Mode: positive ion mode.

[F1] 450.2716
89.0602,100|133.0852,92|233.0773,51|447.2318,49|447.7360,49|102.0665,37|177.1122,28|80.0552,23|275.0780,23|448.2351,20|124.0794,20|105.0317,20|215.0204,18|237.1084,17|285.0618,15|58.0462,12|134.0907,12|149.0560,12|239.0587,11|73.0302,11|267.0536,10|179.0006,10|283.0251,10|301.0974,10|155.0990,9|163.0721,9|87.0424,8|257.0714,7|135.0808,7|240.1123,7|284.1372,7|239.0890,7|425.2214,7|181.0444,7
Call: Low-mass fragments fit 89.0602 C4H9O2+, 87.0424 C4H7O2+, 73.0302 C3H5O2+. Commonly read as 89.0602 (polyethylene glycol unit), though other structures fit. Elutes at 228 s.

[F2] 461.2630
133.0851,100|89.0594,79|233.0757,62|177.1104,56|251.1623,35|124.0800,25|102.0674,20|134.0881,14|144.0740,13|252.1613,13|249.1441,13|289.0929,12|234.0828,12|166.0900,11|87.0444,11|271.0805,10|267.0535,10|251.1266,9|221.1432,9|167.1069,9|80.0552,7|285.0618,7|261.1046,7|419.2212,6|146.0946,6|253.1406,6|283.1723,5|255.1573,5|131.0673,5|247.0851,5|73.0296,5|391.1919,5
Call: Low-mass fragments fit 89.0594 C4H9O2+, 87.0444 C4H7O2+. Commonly read as 89.0594 (polyethylene glycol unit), though other structures fit. Elutes at 229 s.

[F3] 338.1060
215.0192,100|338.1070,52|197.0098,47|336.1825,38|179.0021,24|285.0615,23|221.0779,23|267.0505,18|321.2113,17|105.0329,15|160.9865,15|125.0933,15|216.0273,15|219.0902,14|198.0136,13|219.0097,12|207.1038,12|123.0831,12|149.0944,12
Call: Best ion formula, uncertain: C18H18NaO5+. What was isolated is the M+1 isotope of that ion. Elutes at 230 s.

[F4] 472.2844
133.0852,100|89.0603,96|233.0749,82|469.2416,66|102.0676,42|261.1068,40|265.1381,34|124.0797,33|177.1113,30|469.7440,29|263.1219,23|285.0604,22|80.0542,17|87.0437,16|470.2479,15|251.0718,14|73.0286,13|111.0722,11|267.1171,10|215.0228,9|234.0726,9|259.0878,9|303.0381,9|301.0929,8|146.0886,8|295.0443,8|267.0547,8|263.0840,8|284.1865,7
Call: Low-mass fragments fit 89.0603 C4H9O2+, 87.0437 C4H7O2+, 73.0286 C3H5O2+. Commonly read as 89.0603 (polyethylene glycol unit), though other structures fit. Elutes at 232 s.

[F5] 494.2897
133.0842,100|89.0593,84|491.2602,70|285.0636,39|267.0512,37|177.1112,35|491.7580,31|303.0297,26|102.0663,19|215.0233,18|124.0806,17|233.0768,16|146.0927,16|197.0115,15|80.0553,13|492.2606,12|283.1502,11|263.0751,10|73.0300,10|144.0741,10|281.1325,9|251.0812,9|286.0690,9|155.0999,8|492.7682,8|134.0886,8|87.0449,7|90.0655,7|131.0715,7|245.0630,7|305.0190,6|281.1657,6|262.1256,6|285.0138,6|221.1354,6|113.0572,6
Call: Low-mass fragments fit 89.0593 C4H9O2+, 87.0449 C4H7O2+, 73.0300 C3H5O2+. Commonly read as 89.0593 (polyethylene glycol unit), though other structures fit. Elutes at 234 s.

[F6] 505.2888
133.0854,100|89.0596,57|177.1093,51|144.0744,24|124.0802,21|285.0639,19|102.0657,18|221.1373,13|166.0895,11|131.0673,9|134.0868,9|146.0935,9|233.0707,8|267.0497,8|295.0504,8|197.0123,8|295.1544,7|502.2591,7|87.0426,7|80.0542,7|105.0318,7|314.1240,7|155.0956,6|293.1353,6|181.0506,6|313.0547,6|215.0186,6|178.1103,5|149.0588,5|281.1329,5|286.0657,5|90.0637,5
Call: Best ion formula, uncertain: C21H45O13+. Elutes at 234 s.
Fragment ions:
  87.0426 C4H7O2+
  89.0596 C4H9O2+
  105.0318 C7H5O+
  133.0854 C6H13O3+
  149.0588 C9H9O2+
  181.0506 C9H9O4+
  215.0186 C8H7O7+
  221.1373 C10H21O5+
  295.0504 C6H15O13+

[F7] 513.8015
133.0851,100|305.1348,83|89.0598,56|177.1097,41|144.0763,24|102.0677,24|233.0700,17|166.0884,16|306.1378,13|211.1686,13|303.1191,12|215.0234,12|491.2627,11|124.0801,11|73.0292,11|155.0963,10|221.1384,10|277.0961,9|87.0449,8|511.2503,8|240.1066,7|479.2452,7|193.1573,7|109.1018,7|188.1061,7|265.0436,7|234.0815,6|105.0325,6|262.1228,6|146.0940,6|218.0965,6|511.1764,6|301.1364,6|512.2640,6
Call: Low-mass fragments fit 89.0598 C4H9O2+, 87.0449 C4H7O2+, 73.0292 C3H5O2+. Commonly read as 89.0598 (polyethylene glycol unit), though other structures fit. Elutes at 236 s.

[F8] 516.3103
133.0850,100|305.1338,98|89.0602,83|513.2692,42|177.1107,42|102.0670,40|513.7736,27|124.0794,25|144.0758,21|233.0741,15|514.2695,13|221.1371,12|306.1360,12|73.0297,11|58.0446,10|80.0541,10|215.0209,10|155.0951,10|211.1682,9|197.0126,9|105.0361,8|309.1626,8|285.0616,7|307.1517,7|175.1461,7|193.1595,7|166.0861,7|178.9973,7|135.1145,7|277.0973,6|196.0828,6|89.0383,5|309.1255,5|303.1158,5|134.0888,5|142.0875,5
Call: Low-mass fragments fit 89.0602 C4H9O2+, 73.0297 C3H5O2+. Commonly read as 89.0602 (polyethylene glycol unit), though other structures fit. Elutes at 237 s.

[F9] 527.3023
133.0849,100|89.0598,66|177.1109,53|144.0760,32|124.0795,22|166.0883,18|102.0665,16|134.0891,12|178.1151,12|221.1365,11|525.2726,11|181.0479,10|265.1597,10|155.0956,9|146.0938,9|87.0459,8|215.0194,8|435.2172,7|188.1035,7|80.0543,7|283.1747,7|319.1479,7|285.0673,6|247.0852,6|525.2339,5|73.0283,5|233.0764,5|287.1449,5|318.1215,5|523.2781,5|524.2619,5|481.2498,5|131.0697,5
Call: Best ion formula, uncertain: C24H47O12+. A better scan would help confirm this. Elutes at 237 s.
Fragment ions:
  73.0283 C3H5O2+
  87.0459 C4H7O2+
  89.0598 C4H9O2+
  131.0697 C6H11O3+
  133.0849 C6H13O3+
  177.1109 C8H17O4+
  181.0479 C9H9O4+
  215.0194 C8H7O7+
  221.1365 C10H21O5+
  265.1597 C19H21O+
  283.1747 C12H27O7+
  287.1449 C21H19O+

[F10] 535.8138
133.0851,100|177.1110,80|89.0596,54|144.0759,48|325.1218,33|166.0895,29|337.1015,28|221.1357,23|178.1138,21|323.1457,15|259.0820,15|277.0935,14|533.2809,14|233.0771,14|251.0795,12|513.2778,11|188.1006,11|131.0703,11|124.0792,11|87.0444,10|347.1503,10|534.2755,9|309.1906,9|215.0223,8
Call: Low-mass fragments fit 89.0596 C4H9O2+, 87.0444 C4H7O2+. Commonly read as 89.0596 (polyethylene glycol unit), though other structures fit. Elutes at 237 s.

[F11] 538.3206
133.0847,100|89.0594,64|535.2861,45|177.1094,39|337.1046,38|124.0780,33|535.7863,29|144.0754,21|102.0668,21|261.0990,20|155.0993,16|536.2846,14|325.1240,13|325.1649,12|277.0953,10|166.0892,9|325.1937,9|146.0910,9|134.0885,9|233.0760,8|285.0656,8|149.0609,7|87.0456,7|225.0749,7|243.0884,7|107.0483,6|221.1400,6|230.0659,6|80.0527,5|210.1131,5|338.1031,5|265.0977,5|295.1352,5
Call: Low-mass fragments fit 146.0910 C5H12N3O2+, 144.0754 C5H10N3O2+, 89.0594 C4H9O2+, 87.0456 C4H7O2+. Commonly read as 89.0594 (polyethylene glycol unit), though other structures fit. Elutes at 239 s.

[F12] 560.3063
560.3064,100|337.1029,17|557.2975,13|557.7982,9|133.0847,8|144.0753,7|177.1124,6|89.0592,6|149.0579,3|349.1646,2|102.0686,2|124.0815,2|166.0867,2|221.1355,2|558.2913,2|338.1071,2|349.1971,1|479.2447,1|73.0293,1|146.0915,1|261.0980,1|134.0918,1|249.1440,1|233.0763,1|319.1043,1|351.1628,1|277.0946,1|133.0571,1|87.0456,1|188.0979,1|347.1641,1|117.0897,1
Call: Low-mass fragments fit 144.0753 C5H10N3O2+, 89.0592 C4H9O2+, 87.0456 C4H7O2+, 73.0293 C3H5O2+. Commonly read as 89.0592 (polyethylene glycol unit), though other structures fit. Elutes at 240 s.

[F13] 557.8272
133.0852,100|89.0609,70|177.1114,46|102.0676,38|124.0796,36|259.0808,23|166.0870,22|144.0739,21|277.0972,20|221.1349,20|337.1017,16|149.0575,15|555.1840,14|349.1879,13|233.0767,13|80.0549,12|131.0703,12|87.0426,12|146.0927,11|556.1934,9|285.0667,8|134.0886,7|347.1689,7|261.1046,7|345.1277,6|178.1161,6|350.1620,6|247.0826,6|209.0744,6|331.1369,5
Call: Low-mass fragments fit 89.0609 C4H9O2+, 87.0426 C4H7O2+. Commonly read as 89.0609 (polyethylene glycol unit), though other structures fit. Elutes at 241 s.

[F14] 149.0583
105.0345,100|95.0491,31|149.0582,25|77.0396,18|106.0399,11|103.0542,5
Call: Best ion formula, uncertain: C9H9O2+. A better scan would help confirm this. Elutes at 242 s.
Structure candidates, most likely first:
  2-Hydroxyethyl benzoate, O=C(OCCO)c1ccccc1 as [M+H-H2O]+, p=17%
  Vinyl benzoate, C=COC(=O)c1ccccc1 as [M+H]+, p=12%
  something else, p=71%
Fragment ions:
  77.0396 C6H5+ (C3H4O2 lost)
  95.0491 C6H7O+ (C3H2O lost)
  103.0542 C8H7+ (CH2O2 lost)
  105.0345 C7H5O+ (C2H4O lost)
  149.0582 C9H9O2+ (precursor)

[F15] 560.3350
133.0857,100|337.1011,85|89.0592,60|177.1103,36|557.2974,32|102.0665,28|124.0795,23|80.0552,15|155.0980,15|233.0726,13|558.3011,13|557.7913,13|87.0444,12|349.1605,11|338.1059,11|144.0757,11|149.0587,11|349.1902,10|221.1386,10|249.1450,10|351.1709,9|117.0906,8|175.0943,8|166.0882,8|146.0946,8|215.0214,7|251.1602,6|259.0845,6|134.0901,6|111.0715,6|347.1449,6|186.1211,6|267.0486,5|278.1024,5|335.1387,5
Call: Low-mass fragments fit 89.0592 C4H9O2+, 87.0444 C4H7O2+. Commonly read as 89.0592 (polyethylene glycol unit), though other structures fit. Elutes at 242 s.

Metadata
Source: Homo sapiens
MS platform: maXis
Preparation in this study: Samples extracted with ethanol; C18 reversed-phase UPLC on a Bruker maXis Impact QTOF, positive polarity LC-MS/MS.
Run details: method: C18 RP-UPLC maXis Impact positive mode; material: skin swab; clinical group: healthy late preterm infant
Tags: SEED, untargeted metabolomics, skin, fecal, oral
